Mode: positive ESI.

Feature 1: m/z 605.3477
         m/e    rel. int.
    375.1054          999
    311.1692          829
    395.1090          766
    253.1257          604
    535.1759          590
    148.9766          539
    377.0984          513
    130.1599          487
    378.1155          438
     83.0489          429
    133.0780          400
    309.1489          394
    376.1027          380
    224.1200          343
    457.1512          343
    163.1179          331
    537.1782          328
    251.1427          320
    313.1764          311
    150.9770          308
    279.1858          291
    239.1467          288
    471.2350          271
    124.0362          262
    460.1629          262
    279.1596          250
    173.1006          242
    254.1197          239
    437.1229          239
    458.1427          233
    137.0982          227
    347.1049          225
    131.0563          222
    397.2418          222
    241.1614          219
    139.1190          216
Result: By mass alone: 130.1599 C8H20N+. Formula: undetermined. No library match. tR 433 s.

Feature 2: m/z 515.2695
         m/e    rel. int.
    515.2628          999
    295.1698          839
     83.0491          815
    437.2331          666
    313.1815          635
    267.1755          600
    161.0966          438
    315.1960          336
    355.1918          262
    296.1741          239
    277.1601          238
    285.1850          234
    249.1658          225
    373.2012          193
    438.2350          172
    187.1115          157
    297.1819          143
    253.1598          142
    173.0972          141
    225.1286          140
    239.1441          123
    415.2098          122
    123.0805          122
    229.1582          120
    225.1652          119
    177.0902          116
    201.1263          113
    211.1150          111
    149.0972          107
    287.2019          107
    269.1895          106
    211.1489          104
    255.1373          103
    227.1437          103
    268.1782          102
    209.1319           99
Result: Best ion formula, uncertain: C29H39O8+. A better scan would help confirm this. (p = 0.72). tR 427 s.
Annotated peaks: 83.0491: C5H7O+; 123.0805: C8H11O+; 149.0972: C10H13O+; 161.0966: C11H13O+; 173.0972: C12H13O+; 177.0902: C11H13O2+; 187.1115: C13H15O+; 201.1263: C14H17O+; 209.1319: C16H17+; 211.1150: C8H19O6+; 211.1489: C16H19+; 225.1286: C16H17O+; 225.1652: C17H21+; 227.1437: C16H19O+; 229.1582: C16H21O+; 239.1441: C17H19O+; 249.1658: C19H21+; 253.1598: C18H21O+; 255.1373: C17H19O2+; 267.1755: C19H23O+; 269.1895: C19H25O+; 277.1601: C20H21O+; 285.1850: C19H25O2+; 287.2019: C19H27O2+; 295.1698: C20H23O2+; 297.1819: C20H25O2+; 315.1960: C20H27O3+; 355.1918: C22H27O4+; 373.2012: C22H29O5+; 415.2098: C24H31O6+; 437.2331: C27H33O5+; 515.2628: C29H39O8+ precursor

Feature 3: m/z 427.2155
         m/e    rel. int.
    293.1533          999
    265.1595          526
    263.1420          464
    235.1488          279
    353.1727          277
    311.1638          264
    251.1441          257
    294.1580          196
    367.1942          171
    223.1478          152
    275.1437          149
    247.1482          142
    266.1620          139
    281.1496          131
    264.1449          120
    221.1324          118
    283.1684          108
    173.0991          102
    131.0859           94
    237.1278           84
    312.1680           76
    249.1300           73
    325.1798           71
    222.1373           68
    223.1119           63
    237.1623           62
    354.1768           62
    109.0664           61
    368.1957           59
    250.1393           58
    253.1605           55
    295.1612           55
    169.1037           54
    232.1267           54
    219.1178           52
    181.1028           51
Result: Likely calcium adduct ion: CaC17H39O9+. (p = 0.72). tR 459 s.

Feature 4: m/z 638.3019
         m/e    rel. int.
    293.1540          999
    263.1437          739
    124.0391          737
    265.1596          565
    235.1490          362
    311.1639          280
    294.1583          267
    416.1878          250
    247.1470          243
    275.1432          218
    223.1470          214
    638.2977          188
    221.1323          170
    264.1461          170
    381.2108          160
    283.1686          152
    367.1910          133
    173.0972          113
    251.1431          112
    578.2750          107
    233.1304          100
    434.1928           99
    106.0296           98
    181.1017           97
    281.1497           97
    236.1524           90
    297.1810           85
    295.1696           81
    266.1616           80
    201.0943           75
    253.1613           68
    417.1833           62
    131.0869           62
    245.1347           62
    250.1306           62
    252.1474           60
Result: Likely formula C35H43NO10 ([M+H]+, ion C35H44NO10+). A better scan would help confirm this. (p = 0.72). tR 418 s.
Candidates for C35H43NO10 [M+H]+, with the chance of each: 7% C=C(C)C1C=CC(OC(=O)c2cccnc2)C23COC(C)(C(=O)C4(OC(C)=O)CC(C)C(OC(=O)CC)C4C2OC(=O)CCC)C13; 3% C=C(C)C1C=CC(OC(=O)c2ccccn2)C23COC(C)(C(=O)C4(OC(C)=O)CC(C)C(OC(=O)CC)C4C2OC(=O)CCC)C13; 3% C=C(C)C1C=CC(OC(=O)c2cccnc2)C23COC(C)(C(=O)C4(OC(C)=O)CC(C)C(OC(=O)CCC)C4C2OC(=O)CC)C13; 3% C=C(C)C1C=CC(OC(=O)c2ccccn2)C23COC(C)(C(=O)C4(OC(C)=O)CC(C)C(OC(=O)CCC)C4C2OC(=O)CC)C13; 84% something else
Annotated peaks: 106.0296: C6H4NO+; 124.0391: C6H6NO2+; 131.0869: C10H11+; 173.0972: C12H13O+; 181.1017: C14H13+; 221.1323: C17H17+; 223.1470: C17H19+; 233.1304: C18H17+; 235.1490: C18H19+; 245.1347: C19H17+; 247.1470: C19H19+; 250.1306: C10H20NO6+; 251.1431: C18H19O+; 253.1613: C11H25O6+; 263.1437: C19H19O+; 265.1596: C19H21O+; 275.1432: C20H19O+; 281.1497: C19H21O2+; 283.1686: C19H23O2+; 293.1540: C20H21O2+; 295.1696: C20H23O2+; 297.1810: C20H25O2+; 311.1639: C20H23O3+; 367.1910: C23H27O4+; 381.2108: C17H33O9+; 434.1928: C26H28NO5+; 578.2750: C33H40NO8+; 638.2977: C35H44NO10+ precursor

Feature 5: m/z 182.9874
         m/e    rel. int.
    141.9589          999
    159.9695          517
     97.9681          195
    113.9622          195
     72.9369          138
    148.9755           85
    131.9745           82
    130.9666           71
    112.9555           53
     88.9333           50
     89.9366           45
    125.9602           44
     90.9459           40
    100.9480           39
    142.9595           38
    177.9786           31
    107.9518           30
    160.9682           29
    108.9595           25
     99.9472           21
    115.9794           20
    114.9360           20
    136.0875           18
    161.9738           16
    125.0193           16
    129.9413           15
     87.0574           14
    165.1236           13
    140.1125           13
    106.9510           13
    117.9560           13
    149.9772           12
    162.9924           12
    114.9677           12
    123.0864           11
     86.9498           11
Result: Reads as inorganic or metal-containing ion. (p = 0.80). tR 415 s.

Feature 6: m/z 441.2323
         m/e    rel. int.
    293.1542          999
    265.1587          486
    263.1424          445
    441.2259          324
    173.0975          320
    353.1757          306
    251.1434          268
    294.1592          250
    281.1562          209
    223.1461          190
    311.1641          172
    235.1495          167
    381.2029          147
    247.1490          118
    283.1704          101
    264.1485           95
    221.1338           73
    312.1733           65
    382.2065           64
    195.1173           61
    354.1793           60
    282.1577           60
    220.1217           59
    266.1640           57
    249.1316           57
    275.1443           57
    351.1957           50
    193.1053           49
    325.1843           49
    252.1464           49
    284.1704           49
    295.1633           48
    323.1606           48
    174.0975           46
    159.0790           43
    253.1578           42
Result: Best ion formula, uncertain: C26H33O6+. A better scan would help confirm this. (p = 0.85). tR 465 s.
Annotated peaks: 159.0790: C11H11O+; 173.0975: C12H13O+; 193.1053: C8H17O5+; 195.1173: C15H15+; 221.1338: C17H17+; 223.1461: C17H19+; 235.1495: C18H19+; 247.1490: C19H19+; 249.1316: C11H21O6+; 251.1434: C18H19O+; 253.1578: C18H21O+; 263.1424: C19H19O+; 265.1587: C19H21O+; 275.1443: C20H19O+; 281.1562: C19H21O2+; 283.1704: C19H23O2+; 293.1542: C20H21O2+; 311.1641: C20H23O3+; 323.1606: C21H23O3+; 351.1957: C23H27O3+; 353.1757: C22H25O4+; 381.2029: C24H29O4+; 441.2259: C26H33O6+ precursor

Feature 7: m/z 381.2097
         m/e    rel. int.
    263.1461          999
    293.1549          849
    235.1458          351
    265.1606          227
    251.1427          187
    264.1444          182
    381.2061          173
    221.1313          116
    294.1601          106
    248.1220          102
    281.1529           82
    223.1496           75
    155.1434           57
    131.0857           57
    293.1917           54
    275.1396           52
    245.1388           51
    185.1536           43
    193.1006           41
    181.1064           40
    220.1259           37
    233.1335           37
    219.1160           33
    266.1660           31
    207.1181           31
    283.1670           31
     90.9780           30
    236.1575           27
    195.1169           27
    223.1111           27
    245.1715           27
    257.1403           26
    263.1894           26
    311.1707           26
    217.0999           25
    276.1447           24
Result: The ion is C24H29O4+. (p = 0.97). tR 461 s.
Annotated peaks: 131.0857: C10H11+; 155.1434: C10H19O+; 185.1536: C11H21O2+; 193.1006: C15H13+; 221.1313: C17H17+; 223.1496: C17H19+; 235.1458: C18H19+; 251.1427: C18H19O+; 265.1606: C19H21O+; 275.1396: C20H19O+; 281.1529: C19H21O2+; 293.1549: C20H21O2+; 293.1917: C21H25O+; 381.2061: C24H29O4+ precursor

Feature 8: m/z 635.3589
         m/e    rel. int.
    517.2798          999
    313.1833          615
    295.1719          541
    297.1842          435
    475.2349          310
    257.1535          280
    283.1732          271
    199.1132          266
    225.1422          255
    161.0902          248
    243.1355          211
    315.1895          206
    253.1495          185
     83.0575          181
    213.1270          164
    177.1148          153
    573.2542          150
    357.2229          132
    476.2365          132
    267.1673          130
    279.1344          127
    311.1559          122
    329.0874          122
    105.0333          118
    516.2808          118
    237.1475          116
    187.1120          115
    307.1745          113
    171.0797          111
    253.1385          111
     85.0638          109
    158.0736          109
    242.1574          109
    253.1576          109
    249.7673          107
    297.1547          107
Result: By mass alone: 161.0902 C6H13N2O3+. Formula: undetermined. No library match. tR 485 s.

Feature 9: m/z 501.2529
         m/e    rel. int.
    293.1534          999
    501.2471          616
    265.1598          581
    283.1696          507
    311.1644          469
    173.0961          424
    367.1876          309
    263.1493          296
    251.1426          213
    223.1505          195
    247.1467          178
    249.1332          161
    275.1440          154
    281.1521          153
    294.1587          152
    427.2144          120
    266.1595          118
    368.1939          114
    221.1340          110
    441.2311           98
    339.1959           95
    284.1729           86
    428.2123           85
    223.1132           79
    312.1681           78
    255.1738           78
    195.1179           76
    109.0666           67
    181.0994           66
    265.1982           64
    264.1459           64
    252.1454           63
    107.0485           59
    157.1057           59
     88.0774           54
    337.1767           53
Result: Best ion formula, uncertain: C28H37O8+. A better scan would help confirm this. (p = 0.87). tR 400 s.
Annotated peaks: 107.0485: C7H7O+; 173.0961: C12H13O+; 181.0994: C14H13+; 195.1179: C15H15+; 221.1340: C17H17+; 223.1132: C16H15O+; 247.1467: C19H19+; 249.1332: C11H21O6+; 251.1426: C18H19O+; 255.1738: C18H23O+; 263.1493: C12H23O6+; 265.1598: C19H21O+; 265.1982: C13H29O5+; 275.1440: C20H19O+; 281.1521: C19H21O2+; 283.1696: C19H23O2+; 293.1534: C20H21O2+; 311.1644: C20H23O3+; 337.1767: C22H25O3+; 339.1959: C22H27O3+; 367.1876: C23H27O4+; 427.2144: C25H31O6+; 441.2311: C26H33O6+; 501.2471: C28H37O8+ precursor

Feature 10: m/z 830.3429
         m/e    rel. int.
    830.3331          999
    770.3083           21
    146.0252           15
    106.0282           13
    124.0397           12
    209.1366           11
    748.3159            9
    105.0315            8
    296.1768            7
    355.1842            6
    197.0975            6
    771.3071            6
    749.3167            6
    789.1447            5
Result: Best ion formula, uncertain: C43H53NNaO14+. A better scan would help confirm this. (p = 0.67). tR 408 s.
Candidates for C43H53NO14 [M+Na]+, with the chance of each: 27% Jatrophane 3, C=C1C(OC(=O)C(C)C)C(O)C(OC(=O)c2cccnc2)C(C)(C)C=CC(C)C(OC(C)=O)C2(O)CC(C)(OC(C)=O)C(OC(=O)c3ccccc3)C2C1OC(C)=O; 73% something else
Annotated peaks: 106.0282: C6H4NO+; 124.0397: C6H6NO2+; 197.0975: C14H13O+; 209.1366: C9H21O5+; 355.1842: C20H28NaO4+; 770.3083: C41H49NNaO12+; 771.3071: C43H47O13+; 830.3331: C43H53NNaO14+ precursor

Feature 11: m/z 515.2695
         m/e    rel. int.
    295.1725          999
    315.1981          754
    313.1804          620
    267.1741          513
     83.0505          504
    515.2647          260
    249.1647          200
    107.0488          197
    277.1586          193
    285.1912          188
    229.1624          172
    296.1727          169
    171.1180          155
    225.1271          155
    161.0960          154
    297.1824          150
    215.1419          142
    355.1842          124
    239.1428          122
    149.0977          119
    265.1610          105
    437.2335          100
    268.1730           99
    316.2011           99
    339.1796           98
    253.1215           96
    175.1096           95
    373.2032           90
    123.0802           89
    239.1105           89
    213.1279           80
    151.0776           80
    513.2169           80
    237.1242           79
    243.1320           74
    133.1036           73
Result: Best ion formula, uncertain: C29H39O8+. A better scan would help confirm this. (p = 0.68). tR 451 s.
Annotated peaks: 83.0505: C5H7O+; 107.0488: C7H7O+; 123.0802: C8H11O+; 149.0977: C10H13O+; 161.0960: C11H13O+; 171.1180: C13H15+; 175.1096: C12H15O+; 213.1279: C15H17O+; 215.1419: C15H19O+; 225.1271: C16H17O+; 237.1242: C17H17O+; 239.1105: C9H19O7+; 239.1428: C17H19O+; 249.1647: C19H21+; 253.1215: C17H17O2+; 267.1741: C19H23O+; 277.1586: C20H21O+; 295.1725: C13H27O7+; 297.1824: C20H25O2+; 313.1804: C20H25O3+; 315.1981: C20H27O3+; 339.1796: C18H27O6+; 373.2032: C22H29O5+; 437.2335: C27H33O5+; 515.2647: C29H39O8+ precursor

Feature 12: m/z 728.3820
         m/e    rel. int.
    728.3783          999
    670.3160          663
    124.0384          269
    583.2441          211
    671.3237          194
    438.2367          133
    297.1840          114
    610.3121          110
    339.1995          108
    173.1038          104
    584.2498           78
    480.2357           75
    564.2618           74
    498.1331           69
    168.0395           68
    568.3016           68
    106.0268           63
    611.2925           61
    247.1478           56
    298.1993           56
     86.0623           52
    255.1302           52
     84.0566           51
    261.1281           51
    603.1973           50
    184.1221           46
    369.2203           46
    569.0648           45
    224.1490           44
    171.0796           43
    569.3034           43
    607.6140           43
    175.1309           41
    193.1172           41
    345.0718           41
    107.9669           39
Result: Ranked ion formulas (unconfirmed): C36H58NO14+ (score 0.08, explains 97%). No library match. tR 398 s.

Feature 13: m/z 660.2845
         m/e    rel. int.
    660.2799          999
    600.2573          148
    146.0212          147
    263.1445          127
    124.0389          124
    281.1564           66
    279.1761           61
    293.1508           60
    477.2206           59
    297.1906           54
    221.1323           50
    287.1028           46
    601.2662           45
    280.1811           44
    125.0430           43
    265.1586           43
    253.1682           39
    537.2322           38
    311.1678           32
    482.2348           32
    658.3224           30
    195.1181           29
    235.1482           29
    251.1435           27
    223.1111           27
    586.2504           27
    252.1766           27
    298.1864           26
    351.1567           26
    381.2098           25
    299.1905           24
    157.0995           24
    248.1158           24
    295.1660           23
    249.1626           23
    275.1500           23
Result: Likely formula C35H43NO10 ([M+Na]+, ion C35H43NNaO10+). A better scan would help confirm this. (p = 0.85). tR 411 s.
Candidates for C35H43NO10 [M+Na]+, with the chance of each: 8% C=C(C)C1C=CC(OC(=O)c2ccccn2)C23COC(C)(C(=O)C4(OC(C)=O)CC(C)C(OC(=O)CCC)C4C2OC(=O)CC)C13; 7% C=C(C)C1C=CC(OC(=O)c2ccccn2)C23COC(C)(C(=O)C4(OC(C)=O)CC(C)C(OC(=O)CC)C4C2OC(=O)CCC)C13; 85% something else
Annotated peaks: 124.0389: C6H6NO2+; 146.0212: C6H5NNaO2+; 195.1181: C15H15+; 221.1323: C17H17+; 235.1482: C18H19+; 251.1435: C18H19O+; 252.1766: C18H22N+; 263.1445: C19H19O+; 275.1500: C13H23O6+; 279.1761: C20H23O+; 297.1906: C13H29O7+; 298.1864: C12H28NO7+; 311.1678: C13H27O8+; 381.2098: C17H33O9+; 660.2799: C35H43NNaO10+ precursor

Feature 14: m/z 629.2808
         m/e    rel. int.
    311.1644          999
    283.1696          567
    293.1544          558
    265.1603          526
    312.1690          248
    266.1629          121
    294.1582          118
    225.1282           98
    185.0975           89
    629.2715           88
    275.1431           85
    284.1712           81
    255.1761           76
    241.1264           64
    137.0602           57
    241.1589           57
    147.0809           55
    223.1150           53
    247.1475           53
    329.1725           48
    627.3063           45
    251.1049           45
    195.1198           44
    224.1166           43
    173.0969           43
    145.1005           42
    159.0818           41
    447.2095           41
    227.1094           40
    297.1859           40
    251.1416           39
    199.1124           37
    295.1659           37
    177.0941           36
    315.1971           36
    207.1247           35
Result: [M+H]+ of C37H40O9; a weak lead is Resiniferatoxin, C=C(C)C12CC(C)C34OC(Cc5ccccc5)(OC1C3C=C(COC(=O)Cc1ccc(O)c(OC)c1)CC1(O)C(=O)C(C)=CC14)O2 or something close to it. Likely class: Prenol lipids. (p = 0.68). tR 470 s.
Candidates, with the chance of each: 16% Resiniferatoxin, C=C(C)C12CC(C)C34OC(Cc5ccccc5)(OC1C3C=C(COC(=O)Cc1ccc(O)c(OC)c1)CC1(O)C(=O)C(C)=CC14)O2 as [M+H]+; 10% C=C(C)C1(O)CC(C)C2(O)C(C=C(COC(=O)Cc3ccc(O)c(OC)c3)CC3(O)C(=O)C(C)=CC32)C1OC(=O)Cc1ccccc1 as [M+H-H2O]+; 4% Proresiniferatoxin, C=C(C)C1(O)CC(C)C2(O)C(C=C(COC(=O)Cc3cc(O)cc(OC)c3)CC3(O)C(=O)C(C)=CC32)C1OC(=O)Cc1ccccc1 as [M+H-H2O]+; 3% C=C(C)C1C(OC(=O)Cc2ccccc2)=CC(C)C2(O)C1C=C(COC(=O)Cc1ccc(O)c(OC)c1)CC1(O)C(=O)C(C)=CC12 as [M+H]+; 67% something else
Annotated peaks: 137.0602: C8H9O2+; 145.1005: C11H13+; 147.0809: C10H11O+; 159.0818: C11H11O+; 173.0969: C12H13O+; 185.0975: C13H13O+; 223.1150: C9H19O6+; 225.1282: C16H17O+; 227.1094: C8H19O7+; 241.1264: C9H21O7+; 241.1589: C17H21O+; 247.1475: C19H19+; 251.1049: C17H15O2+; 255.1761: C18H23O+; 265.1603: C19H21O+; 275.1431: C20H19O+; 283.1696: C19H23O2+; 293.1544: C20H21O2+; 311.1644: C20H23O3+; 329.1725: C20H25O4+; 447.2095: C35H27+; 629.2715: C37H41O9+ precursor

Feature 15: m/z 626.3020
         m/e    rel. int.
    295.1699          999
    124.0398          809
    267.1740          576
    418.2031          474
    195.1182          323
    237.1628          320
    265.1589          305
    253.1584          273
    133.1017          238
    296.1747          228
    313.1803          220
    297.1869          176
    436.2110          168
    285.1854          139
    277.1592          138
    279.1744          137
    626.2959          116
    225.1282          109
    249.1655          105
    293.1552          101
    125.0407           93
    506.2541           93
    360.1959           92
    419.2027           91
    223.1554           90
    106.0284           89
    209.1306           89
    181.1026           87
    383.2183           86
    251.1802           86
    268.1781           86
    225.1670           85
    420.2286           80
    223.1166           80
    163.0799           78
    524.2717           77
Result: Best ion formula, uncertain: C34H44NO10+. (p = 0.75). tR 401 s.
Annotated peaks: 106.0284: C6H4NO+; 124.0398: C6H6NO2+; 133.1017: C10H13+; 181.1026: C14H13+; 195.1182: C15H15+; 209.1306: C16H17+; 223.1166: C9H19O6+; 223.1554: C10H23O5+; 225.1282: C16H17O+; 237.1628: C18H21+; 249.1655: C19H21+; 251.1802: C19H23+; 253.1584: C18H21O+; 265.1589: C19H21O+; 267.1740: C19H23O+; 277.1592: C20H21O+; 279.1744: C20H23O+; 285.1854: C19H25O2+; 293.1552: C20H21O2+; 295.1699: C20H23O2+; 313.1803: C20H25O3+; 360.1959: C24H26NO2+; 383.2183: C24H31O4+; 419.2027: C23H31O7+; 436.2110: C26H30NO5+; 506.2541: C30H36NO6+; 626.2959: C34H44NO10+ precursor

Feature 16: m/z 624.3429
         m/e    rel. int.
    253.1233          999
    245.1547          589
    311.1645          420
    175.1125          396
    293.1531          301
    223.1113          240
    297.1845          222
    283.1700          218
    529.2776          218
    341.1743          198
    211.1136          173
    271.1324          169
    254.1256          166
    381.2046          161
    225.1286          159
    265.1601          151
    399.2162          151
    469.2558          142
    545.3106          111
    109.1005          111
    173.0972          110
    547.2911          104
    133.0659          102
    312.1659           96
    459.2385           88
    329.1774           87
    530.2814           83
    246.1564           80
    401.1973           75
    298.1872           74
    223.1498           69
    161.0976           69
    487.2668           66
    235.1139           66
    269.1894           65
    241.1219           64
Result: Likely formula C32H46O11 ([M+NH4]+, ion C32H50NO11+). A better scan would help confirm this. (p = 0.76). tR 438 s.
Annotated peaks: 109.1005: C8H13+; 133.0659: C9H9O+; 161.0976: C11H13O+; 173.0972: C12H13O+; 175.1125: C12H15O+; 211.1136: C15H15O+; 223.1113: C16H15O+; 223.1498: C17H19+; 225.1286: C16H17O+; 235.1139: C17H15O+; 241.1219: C16H17O2+; 245.1547: C16H21O2+; 253.1233: C17H17O2+; 265.1601: C19H21O+; 269.1894: C19H25O+; 271.1324: C17H19O3+; 283.1700: C19H23O2+; 293.1531: C20H21O2+; 297.1845: C20H25O2+; 311.1645: C20H23O3+; 341.1743: C21H25O4+; 399.2162: C24H31O5+; 459.2385: C26H35O7+; 487.2668: C28H39O7+; 529.2776: C30H41O8+; 545.3106: C31H45O8+; 547.2911: C30H43O9+

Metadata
Mass spectrometer: Maxis II q-TOF
Preparation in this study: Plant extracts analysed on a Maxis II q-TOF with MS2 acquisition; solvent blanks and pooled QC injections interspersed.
Run type: pooled QC
Dataset: Various plant parts
Repository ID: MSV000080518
